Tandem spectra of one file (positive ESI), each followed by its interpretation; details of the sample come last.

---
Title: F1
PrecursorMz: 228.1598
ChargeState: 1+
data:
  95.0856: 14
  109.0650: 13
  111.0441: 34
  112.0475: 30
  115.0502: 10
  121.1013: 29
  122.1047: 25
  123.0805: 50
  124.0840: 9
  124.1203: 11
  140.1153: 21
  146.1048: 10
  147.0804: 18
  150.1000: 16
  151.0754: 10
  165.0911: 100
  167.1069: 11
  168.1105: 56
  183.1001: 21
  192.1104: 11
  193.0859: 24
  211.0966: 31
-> Ion formula probably C12H22NO3+. Retention time: 4.4 min.
Peaks: 167.1069: C10H15O2+; 165.0911: C10H13O2+; 151.0754: C9H11O2+; 147.0804: C10H11O+; 111.0441: C6H7O2+; 109.0650: C7H9O+; 95.0856: C7H11+

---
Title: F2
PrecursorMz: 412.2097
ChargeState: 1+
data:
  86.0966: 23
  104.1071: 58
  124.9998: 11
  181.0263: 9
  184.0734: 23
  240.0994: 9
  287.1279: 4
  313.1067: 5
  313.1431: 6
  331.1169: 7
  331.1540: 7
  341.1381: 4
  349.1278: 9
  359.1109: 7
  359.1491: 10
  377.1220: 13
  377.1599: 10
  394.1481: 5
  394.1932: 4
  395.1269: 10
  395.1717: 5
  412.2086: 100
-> A weak lead: LPC 9:1;O, C17H34NO8P, [M+H]+. Retention time: 4.5 min.
Peaks: 412.2086: C17H35NO8P+ precursor; 331.1540: C15H26NO5P+•; 313.1431: C15H24NO4P+•; 240.0994: C8H19NO5P+; 184.0734: C5H15NO4P+; 181.0263: C5H10O5P+; 124.9998: C2H6O4P+; 104.1071: C5H14NO+; 86.0966: C5H12N+

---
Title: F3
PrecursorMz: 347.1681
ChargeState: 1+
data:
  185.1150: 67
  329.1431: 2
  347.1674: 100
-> C14H28NaO8+; most likely C14H28O8 as [M+Na]+. No structure assigned. Retention time: 4.6 min.
Peaks: 347.1674: C14H28NaO8+ precursor; 185.1150: C8H18NaO3+

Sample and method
Source given for the study: environmental samples
Instrument: Q Exactive
Preparation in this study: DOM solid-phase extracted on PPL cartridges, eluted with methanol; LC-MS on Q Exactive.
Extract: PPL solid-phase extraction, methanol
Setting: water depth 2 m
Material: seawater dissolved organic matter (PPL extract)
Data set: DOM - Patagonia Fjord
Tags: DOM, non-targted metabolomics, Sea water, Patagonia
Repository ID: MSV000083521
